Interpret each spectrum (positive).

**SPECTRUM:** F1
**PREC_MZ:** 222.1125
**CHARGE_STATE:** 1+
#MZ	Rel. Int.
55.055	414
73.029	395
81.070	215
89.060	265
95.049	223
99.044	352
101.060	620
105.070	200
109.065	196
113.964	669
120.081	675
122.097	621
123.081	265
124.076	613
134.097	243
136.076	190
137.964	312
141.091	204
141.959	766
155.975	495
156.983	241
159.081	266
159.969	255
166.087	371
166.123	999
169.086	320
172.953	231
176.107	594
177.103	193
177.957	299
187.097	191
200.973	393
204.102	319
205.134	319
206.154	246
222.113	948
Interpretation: Likely formula C12H15NO3 ([M+H]+, ion C12H16NO3+). (p = 0.82). It comes off at 70 s.
Assigned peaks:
  222.113 precursor
  204.102 C12H14NO2+
  176.107 C11H14NO+
  169.086 C9H13O3+
  166.123 C10H16NO+
  166.087 C9H12NO2+
  159.081 C11H11O+
  141.091 C8H13O2+
  136.076 C8H10NO+
  134.097 C9H12N+
  124.076 C7H10NO+
  123.081 C8H11O+
  122.097 C8H12N+
  120.081 C8H10N+
  109.065 C7H9O+
  105.070 C8H9+
  101.060 C5H9O2+
  99.044 C5H7O2+
  95.049 C6H7O+
  81.070 C6H9+
  73.029 C3H5O2+
  55.055 C4H7+
Ranked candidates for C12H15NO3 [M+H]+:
  4-(4-ethylanilino)-4-oxobutanoic acid, CCc1ccc(NC(=O)CCC(=O)O)cc1, p=4%
  O=C(O)CCC(=O)NCCc1ccccc1, p=3%
  4-(2,4-dimethylanilino)-4-oxobutanoic acid, Cc1ccc(NC(=O)CCC(=O)O)c(C)c1, p=3%
  other, p=90%

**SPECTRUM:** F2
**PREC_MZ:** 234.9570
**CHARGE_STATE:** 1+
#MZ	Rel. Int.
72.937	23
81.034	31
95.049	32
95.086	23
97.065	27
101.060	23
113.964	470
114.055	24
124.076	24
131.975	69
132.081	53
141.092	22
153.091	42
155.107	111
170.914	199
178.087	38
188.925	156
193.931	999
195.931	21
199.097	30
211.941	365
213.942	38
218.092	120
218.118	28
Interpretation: Likely inorganic or metal-containing ion. (p = 0.80). It comes off at 75 s.

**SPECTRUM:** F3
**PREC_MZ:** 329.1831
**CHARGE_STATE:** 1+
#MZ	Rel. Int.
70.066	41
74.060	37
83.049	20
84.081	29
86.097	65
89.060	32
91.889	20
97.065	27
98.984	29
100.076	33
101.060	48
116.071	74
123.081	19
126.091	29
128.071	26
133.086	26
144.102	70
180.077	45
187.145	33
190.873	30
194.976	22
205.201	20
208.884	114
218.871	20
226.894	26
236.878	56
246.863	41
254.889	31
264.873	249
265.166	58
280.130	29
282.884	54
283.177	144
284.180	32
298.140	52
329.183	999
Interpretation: Best ion formula, uncertain: C14H25N4O5+. A better scan would help confirm this. (p = 0.70). It comes off at 84 s.
Assigned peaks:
  329.183 precursor
  298.140 C13H20N3O5+
  283.177 C13H23N4O3+
  280.130 C13H18N3O4+
  265.166 C13H21N4O2+
  187.145 C9H19N2O2+
  180.077 C8H10N3O2+
  144.102 C7H14NO2+
  133.086 C6H13O3+
  128.071 C6H10NO2+
  126.091 C7H12NO+
  123.081 C8H11O+
  116.071 C5H10NO2+
  101.060 C5H9O2+
  100.076 C5H10NO+
  97.065 C6H9O+
  89.060 C4H9O2+
  86.097 C5H12N+
  84.081 C5H10N+
  83.049 C5H7O+
  74.060 C3H8NO+
  70.066 C4H8N+

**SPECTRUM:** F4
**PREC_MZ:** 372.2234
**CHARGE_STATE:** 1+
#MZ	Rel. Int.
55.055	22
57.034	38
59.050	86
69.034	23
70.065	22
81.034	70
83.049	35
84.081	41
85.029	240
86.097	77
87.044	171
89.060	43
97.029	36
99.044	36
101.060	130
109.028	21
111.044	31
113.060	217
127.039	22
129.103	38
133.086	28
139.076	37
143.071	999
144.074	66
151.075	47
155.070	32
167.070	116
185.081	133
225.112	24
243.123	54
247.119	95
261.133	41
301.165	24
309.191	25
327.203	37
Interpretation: Best ion formula, uncertain: C15H34NO9+. (p = 0.64). It comes off at 89 s.
Assigned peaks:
  261.133 C12H21O6+
  243.123 C12H19O5+
  185.081 C9H13O4+
  167.070 C9H11O3+
  151.075 C9H11O2+
  143.071 C7H11O3+
  113.060 C6H9O2+
  101.060 C5H9O2+
  89.060 C4H9O2+
  87.044 C4H7O2+
  85.029 C4H5O2+
  81.034 C5H5O+
  59.050 C3H7O+
Ranked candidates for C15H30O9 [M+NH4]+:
  CC(O)COCC1OC(O)C(OCC(C)O)C(OCC(C)O)C1O, p=14%
  other, p=86%

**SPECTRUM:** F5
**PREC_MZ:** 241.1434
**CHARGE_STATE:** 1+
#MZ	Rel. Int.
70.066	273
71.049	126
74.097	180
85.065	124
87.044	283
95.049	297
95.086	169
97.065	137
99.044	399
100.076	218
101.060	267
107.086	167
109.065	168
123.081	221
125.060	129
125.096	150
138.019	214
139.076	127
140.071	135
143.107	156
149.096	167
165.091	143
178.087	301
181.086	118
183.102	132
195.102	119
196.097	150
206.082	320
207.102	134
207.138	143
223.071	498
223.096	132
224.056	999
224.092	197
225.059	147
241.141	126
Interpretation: Precursor loses C2H6O to 195.102, C6H10O4 to 95.086. Low-mass fragments fit 165.091 C10H13O2+, 149.096 C10H13O+, 143.107 C8H15O2+, 139.076 C8H11O2+, 125.096 C8H13O+, 125.060 C7H9O2+, 123.081 C8H11O+, 109.065 C7H9O+, 107.086 C8H11+, 101.060 C5H9O2+, 99.044 C5H7O2+, 97.065 C6H9O+, 95.086 C7H11+, 95.049 C6H7O+, 87.044 C4H7O2+, 85.065 C5H9O+, 74.097 C4H12N+, 71.049 C4H7O+, 70.066 C4H8N+. Possible markers: 70.066 (proline immonium). No confident formula. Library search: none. It comes off at 108 s.

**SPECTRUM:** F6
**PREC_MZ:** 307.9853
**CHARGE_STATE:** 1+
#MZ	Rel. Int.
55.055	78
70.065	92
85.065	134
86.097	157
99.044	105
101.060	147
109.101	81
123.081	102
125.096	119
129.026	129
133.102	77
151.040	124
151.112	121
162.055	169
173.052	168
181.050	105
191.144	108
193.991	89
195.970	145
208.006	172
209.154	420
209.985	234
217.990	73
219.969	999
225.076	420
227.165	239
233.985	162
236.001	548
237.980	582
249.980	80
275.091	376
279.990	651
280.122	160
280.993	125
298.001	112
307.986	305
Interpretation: Probably not a sample metabolite as such: iron adduct ion, FeC11H10NO6+. A better scan would help confirm this. (p = 0.84). It comes off at 118 s.

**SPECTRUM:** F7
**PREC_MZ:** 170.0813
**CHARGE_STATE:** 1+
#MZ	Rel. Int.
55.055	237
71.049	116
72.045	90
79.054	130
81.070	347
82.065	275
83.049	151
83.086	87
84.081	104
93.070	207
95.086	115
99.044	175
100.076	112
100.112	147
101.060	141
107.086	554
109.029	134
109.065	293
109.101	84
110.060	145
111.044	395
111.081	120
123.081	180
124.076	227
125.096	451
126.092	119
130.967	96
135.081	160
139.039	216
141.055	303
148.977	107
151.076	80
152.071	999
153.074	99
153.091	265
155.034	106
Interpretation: Likely formula C8H11NO3 ([M+H]+, ion C8H12NO3+). (p = 0.84). It comes off at 121 s.
Assigned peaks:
  152.071 C8H10NO2+
  141.055 C7H9O3+
  139.039 C7H7O3+
  126.092 C7H12NO+
  124.076 C7H10NO+
  111.081 C7H11O+
  111.044 C6H7O2+
  110.060 C6H8NO+
  109.065 C7H9O+
  109.029 C6H5O2+
  101.060 C5H9O2+
  100.076 C5H10NO+
  99.044 C5H7O2+
  95.086 C7H11+
  93.070 C7H9+
  84.081 C5H10N+
  83.086 C6H11+
  83.049 C5H7O+
  82.065 C5H8N+
  81.070 C6H9+
  79.054 C6H7+
  72.045 C3H6NO+
  71.049 C4H7O+
  55.055 C4H7+

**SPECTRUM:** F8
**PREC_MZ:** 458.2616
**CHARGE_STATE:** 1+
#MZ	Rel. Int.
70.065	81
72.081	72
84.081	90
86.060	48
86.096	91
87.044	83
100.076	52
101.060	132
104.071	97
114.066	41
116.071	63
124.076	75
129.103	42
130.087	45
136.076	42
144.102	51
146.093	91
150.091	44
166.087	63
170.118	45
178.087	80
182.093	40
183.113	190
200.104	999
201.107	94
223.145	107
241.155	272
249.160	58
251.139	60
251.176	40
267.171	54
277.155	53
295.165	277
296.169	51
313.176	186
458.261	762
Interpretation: Low-mass fragments fit 166.087 C9H12NO2+, 146.093 C5H12N3O2+, 144.102 C7H14NO2+, 124.076 C7H10NO+, 116.071 C5H10NO2+, 104.071 C4H10NO2+, 101.060 C5H9O2+, 100.076 C5H10NO+, 87.044 C4H7O2+, 86.096 C5H12N+, 84.081 C5H10N+, 72.081 C4H10N+, 70.065 C4H8N+. Tentative formulas, best first: C20H36N5O7+ (score 0.32, explains 96%). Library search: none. It comes off at 125 s.

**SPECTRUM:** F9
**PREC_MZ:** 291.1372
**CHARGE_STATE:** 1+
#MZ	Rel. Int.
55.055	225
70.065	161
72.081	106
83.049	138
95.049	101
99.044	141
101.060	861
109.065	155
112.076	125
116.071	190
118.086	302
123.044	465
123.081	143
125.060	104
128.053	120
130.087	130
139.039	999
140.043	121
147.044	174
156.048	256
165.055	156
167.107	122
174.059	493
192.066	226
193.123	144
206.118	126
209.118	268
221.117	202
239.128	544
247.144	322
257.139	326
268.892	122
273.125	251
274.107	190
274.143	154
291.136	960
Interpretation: Low-mass fragments fit 167.107 C10H15O2+, 130.087 C6H12NO2+, 125.060 C7H9O2+, 123.081 C8H11O+, 123.044 C7H7O2+, 118.086 C5H12NO2+, 116.071 C5H10NO2+, 112.076 C6H10NO+, 109.065 C7H9O+, 101.060 C5H9O2+, 99.044 C5H7O2+, 95.049 C6H7O+, 83.049 C5H7O+, 72.081 C4H10N+, 70.065 C4H8N+, 55.055 C4H7+. Possible markers: 70.065 (proline immonium). No confident formula. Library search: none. It comes off at 128 s.

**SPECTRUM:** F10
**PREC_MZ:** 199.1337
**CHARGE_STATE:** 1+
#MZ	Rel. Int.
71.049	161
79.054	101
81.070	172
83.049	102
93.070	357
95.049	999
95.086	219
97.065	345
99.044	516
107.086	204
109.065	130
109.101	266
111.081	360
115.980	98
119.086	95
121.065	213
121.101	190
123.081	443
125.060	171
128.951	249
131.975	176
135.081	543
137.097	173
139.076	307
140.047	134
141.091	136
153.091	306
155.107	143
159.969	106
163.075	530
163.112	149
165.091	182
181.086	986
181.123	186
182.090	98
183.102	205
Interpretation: Likely formula C11H18O3 ([M+H]+, ion C11H19O3+). (p = 0.80). It comes off at 128 s.
Assigned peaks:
  183.102 C10H15O3+
  181.123 C11H17O2+
  165.091 C10H13O2+
  163.112 C11H15O+
  155.107 C9H15O2+
  153.091 C9H13O2+
  141.091 C8H13O2+
  139.076 C8H11O2+
  137.097 C9H13O+
  135.081 C9H11O+
  125.060 C7H9O2+
  123.081 C8H11O+
  121.101 C9H13+
  121.065 C8H9O+
  119.086 C9H11+
  111.081 C7H11O+
  109.101 C8H13+
  109.065 C7H9O+
  107.086 C8H11+
  99.044 C5H7O2+
  97.065 C6H9O+
  95.086 C7H11+
  95.049 C6H7O+
  93.070 C7H9+
  83.049 C5H7O+
  81.070 C6H9+
  79.054 C6H7+
  71.049 C4H7O+

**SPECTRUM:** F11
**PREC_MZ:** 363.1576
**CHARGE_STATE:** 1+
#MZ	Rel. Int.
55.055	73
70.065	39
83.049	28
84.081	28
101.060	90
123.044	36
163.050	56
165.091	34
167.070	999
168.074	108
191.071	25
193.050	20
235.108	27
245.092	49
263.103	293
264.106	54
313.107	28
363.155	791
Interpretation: Low-mass fragments fit 101.060 C5H9O2+, 55.055 C4H7+. No confident formula. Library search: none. It comes off at 129 s.

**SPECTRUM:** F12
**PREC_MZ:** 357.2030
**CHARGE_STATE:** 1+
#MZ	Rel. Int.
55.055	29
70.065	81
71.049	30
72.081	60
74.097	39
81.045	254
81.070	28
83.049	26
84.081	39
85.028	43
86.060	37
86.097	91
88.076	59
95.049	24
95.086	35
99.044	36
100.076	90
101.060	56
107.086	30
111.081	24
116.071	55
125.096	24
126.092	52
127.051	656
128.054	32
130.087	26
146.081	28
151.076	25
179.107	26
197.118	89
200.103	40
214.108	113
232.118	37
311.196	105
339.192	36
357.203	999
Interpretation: Best ion formula, uncertain: C17H29N2O6+. (p = 0.87). It comes off at 144 s.
Assigned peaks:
  357.203 precursor
  339.192 C17H27N2O5+
  311.196 C16H27N2O4+
  232.118 C10H18NO5+
  214.108 C10H16NO4+
  197.118 C11H17O3+
  146.081 C6H12NO3+
  127.051 C5H7N2O2+
  126.092 C7H12NO+
  116.071 C5H10NO2+
  107.086 C8H11+
  101.060 C5H9O2+
  100.076 C5H10NO+
  99.044 C5H7O2+
  95.086 C7H11+
  88.076 C4H10NO+
  86.097 C5H12N+
  86.060 C4H8NO+
  85.028 C4H5O2+
  84.081 C5H10N+
  81.070 C6H9+
  81.045 C4H5N2+
  74.097 C4H12N+
  72.081 C4H10N+
  71.049 C4H7O+
  70.065 C4H8N+
  55.055 C4H7+

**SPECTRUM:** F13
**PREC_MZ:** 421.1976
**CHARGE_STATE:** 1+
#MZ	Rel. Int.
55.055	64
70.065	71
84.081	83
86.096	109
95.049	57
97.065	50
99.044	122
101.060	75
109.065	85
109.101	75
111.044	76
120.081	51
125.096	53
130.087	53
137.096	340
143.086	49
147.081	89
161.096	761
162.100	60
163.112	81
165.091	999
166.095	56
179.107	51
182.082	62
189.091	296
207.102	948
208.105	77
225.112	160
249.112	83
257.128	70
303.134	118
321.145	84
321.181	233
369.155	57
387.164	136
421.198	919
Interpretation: Best ion formula, uncertain: C21H29N2O7+. (p = 0.61). It comes off at 161 s.
Assigned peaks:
  421.198 precursor
  321.181 C17H25N2O4+
  321.145 C16H21N2O5+
  303.134 C16H19N2O4+
  257.128 C15H17N2O2+
  249.112 C14H17O4+
  225.112 C12H17O4+
  207.102 C12H15O3+
  189.091 C12H13O2+
  182.082 C9H12NO3+
  179.107 C11H15O2+
  165.091 C10H13O2+
  163.112 C11H15O+
  161.096 C11H13O+
  147.081 C10H11O+
  143.086 C11H11+
  137.096 C9H13O+
  130.087 C6H12NO2+
  125.096 C8H13O+
  120.081 C8H10N+
  111.044 C6H7O2+
  109.101 C8H13+
  109.065 C7H9O+
  101.060 C5H9O2+
  99.044 C5H7O2+
  97.065 C6H9O+
  95.049 C6H7O+
  86.096 C5H12N+
  84.081 C5H10N+
  70.065 C4H8N+
  55.055 C4H7+

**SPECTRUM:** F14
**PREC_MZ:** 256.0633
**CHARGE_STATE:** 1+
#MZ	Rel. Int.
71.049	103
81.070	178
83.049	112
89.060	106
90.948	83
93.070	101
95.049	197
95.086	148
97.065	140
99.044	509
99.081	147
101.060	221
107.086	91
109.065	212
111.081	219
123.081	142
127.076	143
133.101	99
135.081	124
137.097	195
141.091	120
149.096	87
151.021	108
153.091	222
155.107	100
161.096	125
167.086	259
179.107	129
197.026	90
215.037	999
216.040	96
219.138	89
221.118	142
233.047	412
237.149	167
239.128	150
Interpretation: Low-mass fragments fit 153.091 C9H13O2+, 149.096 C10H13O+, 141.091 C8H13O2+, 137.097 C9H13O+, 135.081 C9H11O+, 133.101 C10H13+, 127.076 C7H11O2+, 123.081 C8H11O+, 111.081 C7H11O+, 109.065 C7H9O+, 107.086 C8H11+, 101.060 C5H9O2+, 99.081 C6H11O+, 99.044 C5H7O2+, 97.065 C6H9O+, 95.086 C7H11+, 95.049 C6H7O+, 93.070 C7H9+, 89.060 C4H9O2+, 83.049 C5H7O+, 81.070 C6H9+, 71.049 C4H7O+. No confident formula. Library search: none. It comes off at 162 s.

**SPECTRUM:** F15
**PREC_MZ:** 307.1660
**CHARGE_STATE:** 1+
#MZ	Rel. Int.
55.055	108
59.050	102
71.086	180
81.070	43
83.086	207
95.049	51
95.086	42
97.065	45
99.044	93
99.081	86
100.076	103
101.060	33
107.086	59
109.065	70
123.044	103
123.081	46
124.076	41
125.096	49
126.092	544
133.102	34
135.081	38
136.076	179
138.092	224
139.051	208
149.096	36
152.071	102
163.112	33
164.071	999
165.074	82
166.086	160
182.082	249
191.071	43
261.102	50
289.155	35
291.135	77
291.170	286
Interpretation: Best ion formula, uncertain: C16H23N2O4+. (p = 0.51). It comes off at 174 s.
Assigned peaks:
  291.135 C15H19N2O4+
  191.071 C11H11O3+
  182.082 C9H12NO3+
  166.086 C9H12NO2+
  164.071 C9H10NO2+
  152.071 C8H10NO2+
  139.051 C6H7N2O2+
  138.092 C8H12NO+
  136.076 C8H10NO+
  126.092 C7H12NO+
  125.096 C8H13O+
  124.076 C7H10NO+
  123.081 C8H11O+
  123.044 C7H7O2+
  109.065 C7H9O+
  107.086 C8H11+
  100.076 C5H10NO+
  99.081 C6H11O+
  99.044 C5H7O2+
  97.065 C6H9O+
  95.086 C7H11+
  95.049 C6H7O+
  83.086 C6H11+
  81.070 C6H9+
  71.086 C5H11+
  59.050 C3H7O+
  55.055 C4H7+

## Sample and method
Sample origin: Homo sapiens
MS platform: Q Exactive
Study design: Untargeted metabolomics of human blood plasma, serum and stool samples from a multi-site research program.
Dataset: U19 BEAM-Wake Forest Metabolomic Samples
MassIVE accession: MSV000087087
